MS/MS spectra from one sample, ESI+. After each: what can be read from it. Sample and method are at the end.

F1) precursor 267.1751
**top** 267.1744 [C19H23O+ (precursor)]
**mid** 171.1172 [C13H15+ (loss of C6H8O)] / 173.0965 [C12H13O+ (loss of C7H10)] / 183.1200 / 197.0937 [C14H13O+ (loss of C5H10)] / 197.1299 [C15H17+ (loss of C4H6O)] / 211.1072 / 225.1285 [C16H17O+ (loss of C3H6)] / 239.1792 [C18H23+ (loss of CO)] / 249.1621 [C19H21+ (loss of H2O)]
**low** 133.0985 / 145.1062 / 147.0770 / 155.0793 / 157.1098 / 161.0969 [C11H13O+] / 169.0991 [C13H13+ (loss of C6H10O)] / 182.1142 / 193.1010 [C15H13+ (loss of C4H10O)] / 223.1463 [C17H19+ (loss of C2H4O)] / 225.1542 / 250.1673
Which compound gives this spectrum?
Tentative composition C19H23O+. (p = 0.87). tR 487 s.
Possible structures for C19H24O2 [M+H-H2O]+ (probability): Methyltrienolone, CC1(O)CCC2C3CCC4=CC(=O)CCC4=C3C=CC21C: 0.25 | something else: 0.75

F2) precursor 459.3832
**top** 149.0949 [C10H13O+] / 405.3526 [C30H45+ (loss of 3 H2O)] / 423.3583 [C30H47O+ (loss of 2 H2O)] / 441.3703 [C30H49O2+ (loss of H2O)] / 459.3805 [C30H51O3+ (precursor)]
**high** 147.0808 [C10H11O+] / 149.1308 [C11H17+] / 187.1459 [C14H19+] / 201.1640 [C15H21+] / 227.1771 [C17H23+] / 365.3149 / 424.3623 / 442.3777
**mid** 109.1003 [C8H13+] / 135.1161 [C10H15+] / 203.1751 / 213.1612 [C16H21+] / 233.1907 [C16H25O+] / 251.1996 [C16H27O2+] / 253.1924 / 269.1882 / 279.2278
Identity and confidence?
Ion C30H51O3+, likely [M+H]+ of C30H50O3; structure open. (p = 0.85). tR 473 s.

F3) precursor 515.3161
**top** 203.1433 [C14H19O+]
**high** 107.0483 [C7H7O+] / 123.0802 [C8H11O+] / 133.0645 [C9H9O+] / 299.2001 [C20H27O2+] / 515.3107 [C34H43O4+ (precursor)]
**mid** 95.0842 [C7H11+] / 109.1000 [C8H13+] / 147.0816 [C10H11O+] / 175.1464 [C13H19+] / 204.1445 / 231.1367 [C15H19O2+] / 253.1940 [C19H25+] / 271.2053 [C19H27O+] / 281.1886 [C20H25O+] / 295.1700 [C20H23O2+] / 439.2781 / 497.3024 [C34H41O3+ (loss of H2O)]
**low** 149.1350 / 203.1736 / 319.1697 [C22H23O2+] / 498.3018
Best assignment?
Tentative composition C34H43O4+. Another ion of the same compound would help confirm this. (p = 0.87). tR 476 s.

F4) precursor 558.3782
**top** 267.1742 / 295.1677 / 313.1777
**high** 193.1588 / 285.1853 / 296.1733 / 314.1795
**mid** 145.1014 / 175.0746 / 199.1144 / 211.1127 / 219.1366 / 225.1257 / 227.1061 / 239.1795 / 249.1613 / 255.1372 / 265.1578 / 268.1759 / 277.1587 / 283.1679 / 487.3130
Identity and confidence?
Ranked ion formulas (unconfirmed): C33H52NO6+, score 0.65. Under C33H52NO6+: main product ions: 313.1777 C20H25O3+, 295.1677 C20H23O2+, 285.1853 C19H25O2+, 283.1679 C19H23O2+, 277.1587 C20H21O+, 267.1742 C19H23O+, 265.1578 C19H21O+, 255.1372 C17H19O2+, 249.1613 C19H21+, 239.1795 C18H23+, 227.1061 C15H15O2+, 225.1257 C16H17O+, 219.1366 C14H19O2+, 211.1127 C15H15O+, 193.1588 C13H21O+, 175.0746 C11H11O2+, 145.1014 C11H13+. tR 509 s.

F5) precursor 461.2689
**top** 149.0965 [C10H13O+]
**mid** 150.0995 / 295.1674 [C20H23O2+] / 313.1791 [C20H25O3+] / 423.3601 / 461.2650 [C30H37O4+ (precursor)]
**low** 93.0687 / 109.1016 / 121.1004 / 147.0782 / 187.1481 / 227.1767 / 228.1797 / 229.0847 [C14H13O3+] / 296.1751 / 405.3465 / 406.3539 / 424.3580 / 441.3676 / 442.3736 / 459.3059 / 459.3818
Annotation?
Tentative composition C30H37O4+. Another ion of the same compound would help confirm this. (p = 0.68). tR 486 s.

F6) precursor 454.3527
**top** 259.2416 [C19H31+]
**high** 260.2446 / 437.3249 [C26H45O5+ (loss of NH3)]
**mid** 133.0871 / 331.2662 / 454.3494 [C26H48NO5+ (precursor)]
**low** 89.0611 / 125.1312 / 151.0968 / 163.1489 / 177.1609 / 178.1667 / 189.1624 / 239.1512 / 261.2475 / 287.2333 / 332.2612 / 435.3716 / 436.3740 / 438.3295 / 439.3356
Identity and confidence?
Ion C26H48NO5+, likely [M+NH4]+ of C26H44O5; structure open. (p = 0.82). tR 505 s.
Possible structures for C26H44O5 [M+NH4]+ (probability): CC(C)C1=CC2CCC3C(C)(C(=O)OCCOCCOCCO)CCCC3(C)C2CC1 (in silico): 0.10 | something else: 0.90

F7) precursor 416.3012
**top** 153.0541 [C8H9O3+] / 227.1276 [C12H19O4+]
**high** 171.0641 [C8H11O4+] / 283.1891 [C16H27O4+]
**mid** 154.0573 / 228.1321 / 284.1927 / 339.2521 [C20H35O4+ (loss of C2H7NO2)]
**low** 81.0716 / 119.0857 / 172.0656 / 269.1372 / 285.1985 / 287.1408 / 325.2003 / 340.2580 / 399.2734 [C22H39O6+ (loss of NH3)] / 400.2766
Identity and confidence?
Ion C22H42NO6+, likely [M+NH4]+ of C22H38O6; structure open. (p = 0.81). tR 511 s.

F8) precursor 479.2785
**top** 295.1689 [C20H23O2+] / 313.1781 [C20H25O3+]
**high** 123.1159 [C9H15+] / 149.0952 [C10H13O+] / 267.1755 [C19H23O+] / 285.1828 [C19H25O2+]
**mid** 161.0957 [C11H13O+] / 173.0937 [C12H13O+] / 211.1101 [C15H15O+] / 213.1254 [C15H17O+] / 225.1287 [C16H17O+] / 227.1404 [C16H19O+] / 237.1256 [C17H17O+] / 249.1646 [C19H21+] / 253.1204 [C17H17O2+] / 255.1415 / 268.1785 / 277.1556 [C20H21O+] / 283.2060 [C20H27O+] / 296.1699 / 314.1813 / 461.2677 [C30H37O4+ (loss of H2O)]
What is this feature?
Tentative composition C30H39O5+. This scan alone may not settle the call. (p = 0.72). tR 486 s.

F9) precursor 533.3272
**top** 133.0643 [C9H9O+] / 139.1116 [C9H15O+] / 203.1408 [C14H19O+] / 295.1684 [C20H23O2+] / 313.1778 [C20H25O3+]
**high** 107.0471 [C7H7O+] / 267.1735 [C19H23O+] / 277.1609 [C20H21O+] / 296.1740 / 377.2129 [C25H29O3+]
**mid** 105.0689 [C8H9+] / 147.0795 [C10H11O+] / 199.1122 [C14H15O+] / 204.1452 / 211.1091 [C15H15O+] / 221.1490 / 239.1814 [C18H23+] / 249.1678 [C12H25O5+] / 255.1703 / 285.1821 [C19H25O2+] / 515.3126 [C34H43O4+ (loss of H2O)] / 533.3282 [C34H45O5+ (precursor)]
Identity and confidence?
Tentative composition C34H45O5+. This scan alone may not settle the call. (p = 0.89). tR 491 s.

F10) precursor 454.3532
**top** 259.2414 [C19H31+]
**high** 260.2462 / 437.3231 [C26H45O5+ (loss of NH3)]
**mid** 133.0854 / 177.1632 [C13H21+] / 331.2594 / 435.3648 / 438.3221 [C25H44NO5+ (loss of CH4)] / 454.3523 [C26H48NO5+ (precursor)]
**low** 109.0972 / 125.1403 / 135.1158 [C10H15+] / 151.0940 / 189.1633 / 239.1483 / 261.2482 / 332.2626 / 436.3718 / 437.3816 / 439.3404 / 452.3907
Which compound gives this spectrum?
Ion C26H48NO5+, likely [M+NH4]+ of C26H44O5; structure open. Likely class: Prenol lipids. (p = 0.82). tR 501 s.
Possible structures for C26H44O5 [M+NH4]+ (probability): CC(C)C1=CC2CCC3C(C)(C(=O)OCCOCCOCCO)CCCC3(C)C2CC1 (in silico): 0.10 | something else: 0.90

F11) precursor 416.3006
**top** 153.0538 [C8H9O3+] / 227.1278 [C12H19O4+]
**high** 171.0644 [C8H11O4+] / 283.1880 [C16H27O4+] / 339.2510 [C20H35O4+ (loss of C2H7NO2)]
**mid** 154.0561 / 172.0694 / 228.1286 / 284.1922 / 325.1985 / 340.2555 / 399.2707 [C22H39O6+ (loss of NH3)]
**low** 79.0578 / 125.0561 / 229.1306 / 269.1363 / 270.1473 / 285.1902 / 287.1454 / 358.8663 / 400.2783
What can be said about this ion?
Ion C22H42NO6+, likely [M+NH4]+ of C22H38O6; structure open. (p = 0.81). tR 506 s.

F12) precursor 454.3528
**top** 259.2415 [C19H31+]
**high** 260.2449
**mid** 133.0836 / 177.1625 [C13H21+] / 331.2606 / 435.3620 / 437.3252 [C26H45O5+ (loss of NH3)]
**low** 89.0590 / 135.1189 / 151.0941 / 177.1113 / 178.1653 / 189.1636 / 239.1483 / 261.2495 / 287.2330 / 436.3737 / 438.3361 / 439.3308 / 454.3471 [C26H48NO5+ (precursor)]
Which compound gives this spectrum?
Ion C26H48NO5+, likely [M+NH4]+ of C26H44O5; structure open. Likely class: Prenol lipids. (p = 0.82). tR 503 s.
Possible structures for C26H44O5 [M+NH4]+ (probability): CC(C)C1=CC2CCC3C(C)(C(=O)OCCOCCOCCO)CCCC3(C)C2CC1 (in silico): 0.10 | something else: 0.90

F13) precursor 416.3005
**top** 153.0549 [C8H9O3+] / 227.1275 [C12H19O4+]
**high** 171.0654 [C8H11O4+] / 283.1894 [C16H27O4+]
**mid** 154.0589 / 228.1289 / 284.1946 / 339.2514 [C20H35O4+ (loss of C2H7NO2)]
**low** 102.0611 / 172.0614 [C7H10NO4+] / 195.0650 / 228.1569 / 229.1345 / 269.1356 / 287.1463 / 325.2038 / 340.2550 / 357.2598 / 399.2730 [C22H39O6+ (loss of NH3)] / 400.2794
Annotation?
Ion C22H42NO6+, likely [M+NH4]+ of C22H38O6; structure open. (p = 0.81). tR 507 s.

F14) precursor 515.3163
**top** 203.1423 [C14H19O+]
**high** 107.0482 [C7H7O+] / 123.0794 [C8H11O+] / 133.0644 [C9H9O+] / 299.2006 [C20H27O2+]
**mid** 95.0815 / 109.1022 [C8H13+] / 119.0480 [C8H7O+] / 134.0676 / 147.0802 [C10H11O+] / 175.1461 [C13H19+] / 204.1467 / 271.2041 [C19H27O+] / 295.1675 [C20H23O2+] / 339.1596 [C21H23O4+] / 497.3035 [C34H41O3+ (loss of H2O)] / 498.3166
**low** 135.1180 / 161.0990 / 321.1470 [C21H21O3+] / 325.1659 / 439.2881
Identity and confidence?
Tentative composition C34H43O4+. Another ion of the same compound would help confirm this. (p = 0.85). tR 475 s.

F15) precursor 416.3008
**top** 153.0542 [C8H9O3+] / 227.1281 [C12H19O4+]
**high** 171.0646 [C8H11O4+] / 283.1886 [C16H27O4+]
**mid** 154.0582 / 228.1299 / 284.1934 / 339.2524 [C20H35O4+ (loss of C2H7NO2)] / 399.2727 [C22H39O6+ (loss of NH3)]
**low** 79.0507 / 155.0637 / 172.0676 / 229.1316 / 269.1390 / 325.2016 / 340.2560
What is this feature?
Ion C22H42NO6+, likely [M+NH4]+ of C22H38O6; structure open. (p = 0.81). tR 508 s.

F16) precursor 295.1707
**top** 295.1671 [C20H23O2+ (precursor)]
**mid** 159.1177 [C12H15+] / 171.0832 / 171.1160 [C13H15+] / 185.0909 / 193.1023 [C15H13+] / 197.0957 [C14H13O+ (loss of C6H10O)] / 199.1145 / 207.1172 [C16H15+ (loss of C4H8O2)] / 209.1304 [C16H17+ (loss of C4H6O2)] / 221.1282 / 225.1235 / 235.1058 / 237.1313 / 239.1091 / 239.1815 [C18H23+ (loss of C2O2)] / 249.1623 [C19H21+ (loss of CH2O2)] / 253.1186 / 262.1349 / 267.1726 [C19H23O+ (loss of CO)] / 277.1585 [C20H21O+ (loss of H2O)]
**low** 145.0649 [C10H9O+]
Identity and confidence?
Tentative composition C20H23O2+. (p = 0.84). tR 476 s.

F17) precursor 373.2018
**top** 313.1778 [C20H25O3+ (loss of C2H4O2)]
**high** 217.1220 [C14H17O2+] / 295.1688 [C20H23O2+ (loss of C2H6O3)]
**mid** 123.0807 [C8H11O+] / 189.1264 [C13H17O+] / 199.1125 [C14H15O+] / 225.1270 [C16H17O+] / 253.1195 [C17H17O2+] / 267.1737 [C19H23O+] / 296.1686 / 314.1795 / 355.1873 [C22H27O4+ (loss of H2O)]
**low** 123.0441 [C7H7O2+] / 133.0998 [C10H13+] / 149.0938 / 171.1200 / 177.0916 / 191.1428 / 218.1243 / 277.1598 / 285.1815 / 315.1830
Annotation?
Ion C22H29O5+, likely [M+H]+ of C22H28O5; structure open. (p = 0.82). tR 482 s.

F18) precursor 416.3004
**top** 153.0545 [C8H9O3+] / 227.1276 [C12H19O4+]
**high** 171.0639 [C8H11O4+] / 283.1900 [C16H27O4+] / 339.2515 [C20H35O4+ (loss of C2H7NO2)]
**mid** 154.0569 / 228.1296 / 284.1894 / 399.2704 [C22H39O6+ (loss of NH3)]
**low** 153.0247 / 172.0689 / 229.1307 / 269.1361 / 285.1963 / 287.1523 / 325.1929 / 340.2551 / 400.2759
Which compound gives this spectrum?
Ion C22H42NO6+, likely [M+NH4]+ of C22H38O6; structure open. (p = 0.81). tR 509 s.

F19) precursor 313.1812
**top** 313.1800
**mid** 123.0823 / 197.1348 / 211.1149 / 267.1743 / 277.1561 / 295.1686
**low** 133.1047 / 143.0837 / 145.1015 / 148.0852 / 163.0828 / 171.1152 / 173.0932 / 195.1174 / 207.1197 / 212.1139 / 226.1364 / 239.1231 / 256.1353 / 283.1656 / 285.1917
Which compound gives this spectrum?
Tentative composition C20H25O3+. tR 505 s.

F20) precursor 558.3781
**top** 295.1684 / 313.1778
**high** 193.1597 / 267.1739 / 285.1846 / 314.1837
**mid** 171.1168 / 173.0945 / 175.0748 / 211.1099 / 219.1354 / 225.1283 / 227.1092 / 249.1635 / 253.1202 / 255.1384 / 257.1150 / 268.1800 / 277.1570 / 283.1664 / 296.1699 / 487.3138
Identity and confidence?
Ranked ion formulas (unconfirmed): C33H52NO6+, score 0.61. Under C33H52NO6+: peaks explained: 487.3138 C33H43O3+, 313.1778 C20H25O3+, 295.1684 C20H23O2+, 285.1846 C19H25O2+, 283.1664 C19H23O2+, 277.1570 C20H21O+, 267.1739 C19H23O+, 257.1150 C16H17O3+, 255.1384 C17H19O2+, 253.1202 C17H17O2+, 249.1635 C19H21+, 225.1283 C16H17O+, 219.1354 C14H19O2+, 211.1099 C15H15O+, 193.1597 C13H21O+, 175.0748 C11H11O2+, 173.0945 C12H13O+, 171.1168 C13H15+. tR 507 s.

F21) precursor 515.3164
**top** 133.0647 [C9H9O+] / 203.1427 [C14H19O+]
**high** 107.0483 [C7H7O+] / 204.1446 / 497.2996 [C34H41O3+ (loss of H2O)] / 515.3118 [C34H43O4+ (precursor)]
**mid** 109.1003 [C8H13+] / 134.0670 / 147.0806 [C10H11O+] / 175.1449 / 295.1675 [C20H23O2+] / 339.1585 [C21H23O4+] / 451.2955 [C33H39O+ (loss of CH2O2 + H2O)] / 498.3007
**low** 121.0637 / 145.0665 / 161.0936 / 161.1311 / 267.1678 / 277.1567 / 469.3072 / 479.2886 [C34H39O2+ (loss of 2 H2O)]
What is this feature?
Tentative composition C34H43O4+. Another ion of the same compound would help confirm this. (p = 0.87). tR 492 s.

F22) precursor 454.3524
**top** 259.2418 [C19H31+]
**high** 260.2445 / 437.3255 [C26H45O5+ (loss of NH3)]
**mid** 133.0850 / 177.1619 [C13H21+] / 331.2616 / 435.3623 / 438.3267 / 454.3481 [C26H48NO5+ (precursor)]
**low** 89.0596 / 125.1310 / 135.1155 / 151.0952 / 189.1634 / 261.2472 / 287.2372 / 332.2621 / 436.3725 / 437.3770
What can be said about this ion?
Ion C26H48NO5+, likely [M+NH4]+ of C26H44O5; structure open. (p = 0.82). tR 504 s.
Possible structures for C26H44O5 [M+NH4]+ (probability): CC(C)C1=CC2CCC3C(C)(C(=O)OCCOCCOCCO)CCCC3(C)C2CC1 (in silico): 0.10 | something else: 0.90

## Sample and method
Source: Euphorbia weberbaueri
Acquired on: Maxis II q-TOF
Study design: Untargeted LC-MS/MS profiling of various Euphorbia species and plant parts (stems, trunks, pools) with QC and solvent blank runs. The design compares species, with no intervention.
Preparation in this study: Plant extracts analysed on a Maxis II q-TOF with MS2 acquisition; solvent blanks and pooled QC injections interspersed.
Project: Various plant parts
Keywords: Euphorbia, LC-MS
Repository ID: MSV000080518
